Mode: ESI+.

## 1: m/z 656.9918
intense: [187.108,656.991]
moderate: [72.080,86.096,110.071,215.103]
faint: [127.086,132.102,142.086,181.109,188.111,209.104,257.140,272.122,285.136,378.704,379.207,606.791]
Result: Small ions: 132.102 C6H14NO2+, 127.086 C6H11N2O+, 110.071 C5H8N3+, 86.096 C5H12N+, 72.080 C4H10N+. Often a marker: 110.071 (histidine immonium); isomers are possible. Elutes at 7.2 min.

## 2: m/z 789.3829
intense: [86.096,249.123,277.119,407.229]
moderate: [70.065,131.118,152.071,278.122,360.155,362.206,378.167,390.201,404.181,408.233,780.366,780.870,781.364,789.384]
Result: Small ions: 152.071 C8H10NO2+, 131.118 C6H15N2O+, 86.096 C5H12N+, 70.065 C4H8N+. Often a marker: 86.096 (leucine or isoleucine immonium), 70.065 (proline immonium); isomers are possible. Elutes at 8.5 min.

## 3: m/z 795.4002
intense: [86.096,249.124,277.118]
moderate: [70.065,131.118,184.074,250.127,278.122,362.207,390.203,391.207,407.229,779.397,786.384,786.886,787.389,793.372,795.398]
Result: Small ions: 131.118 C6H15N2O+, 86.096 C5H12N+, 70.065 C4H8N+. Often a marker: 70.065 (proline immonium); isomers are possible. Elutes at 8.9 min.

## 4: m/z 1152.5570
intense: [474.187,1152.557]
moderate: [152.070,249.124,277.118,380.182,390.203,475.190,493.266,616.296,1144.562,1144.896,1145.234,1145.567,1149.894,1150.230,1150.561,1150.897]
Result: Small ions: 152.070 C8H10NO2+. Elutes at 9.4 min.

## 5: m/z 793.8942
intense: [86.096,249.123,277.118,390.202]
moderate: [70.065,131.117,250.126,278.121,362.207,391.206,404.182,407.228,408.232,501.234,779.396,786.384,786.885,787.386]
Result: Small ions: 131.117 C6H15N2O+, 86.096 C5H12N+, 70.065 C4H8N+. Often a marker: 86.096 (leucine or isoleucine immonium), 70.065 (proline immonium); isomers are possible. Elutes at 9.5 min.

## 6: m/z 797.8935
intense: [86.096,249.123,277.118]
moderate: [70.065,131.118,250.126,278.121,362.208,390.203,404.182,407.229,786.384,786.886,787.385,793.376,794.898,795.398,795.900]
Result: Small ions: 131.118 C6H15N2O+, 86.096 C5H12N+, 70.065 C4H8N+. Often a marker: 70.065 (proline immonium); isomers are possible. Elutes at 9.6 min.

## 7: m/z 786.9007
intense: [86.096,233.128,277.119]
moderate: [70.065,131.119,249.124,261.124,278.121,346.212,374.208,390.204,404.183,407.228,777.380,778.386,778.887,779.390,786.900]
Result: Small ions: 86.096 C5H12N+, 70.065 C4H8N+. Often a marker: 86.096 (leucine or isoleucine immonium), 70.065 (proline immonium); isomers are possible. Elutes at 9.6 min.

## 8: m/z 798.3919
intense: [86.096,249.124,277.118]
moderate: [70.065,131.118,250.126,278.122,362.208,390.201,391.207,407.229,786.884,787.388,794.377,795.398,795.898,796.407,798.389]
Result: Small ions: 131.118 C6H15N2O+, 86.096 C5H12N+, 70.065 C4H8N+. Often a marker: 70.065 (proline immonium); isomers are possible. Elutes at 9.6 min.

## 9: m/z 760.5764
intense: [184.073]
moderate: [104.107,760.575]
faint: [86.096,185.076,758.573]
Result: Likely the lipid PC 34:2 (C42H80NO8P, [M+H]+). What was isolated is the M+2 isotope of that ion. (p = 0.75). Elutes at 20.6 min.

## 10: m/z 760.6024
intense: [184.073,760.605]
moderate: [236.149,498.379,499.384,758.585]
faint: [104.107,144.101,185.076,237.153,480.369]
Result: Small ions: 144.101 C7H14NO2+, 104.107 C5H14NO+. Elutes at 22.1 min.

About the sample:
Source: Orbicella faveolata
Mass spectrometer: impact II
Preparation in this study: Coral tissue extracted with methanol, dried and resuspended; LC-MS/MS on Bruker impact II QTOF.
Sample metadata: material: coral tissue extract; time: Winter
Project: Orbicella faveolata Coral Study (NSU Summer and Fall samples)
MassIVE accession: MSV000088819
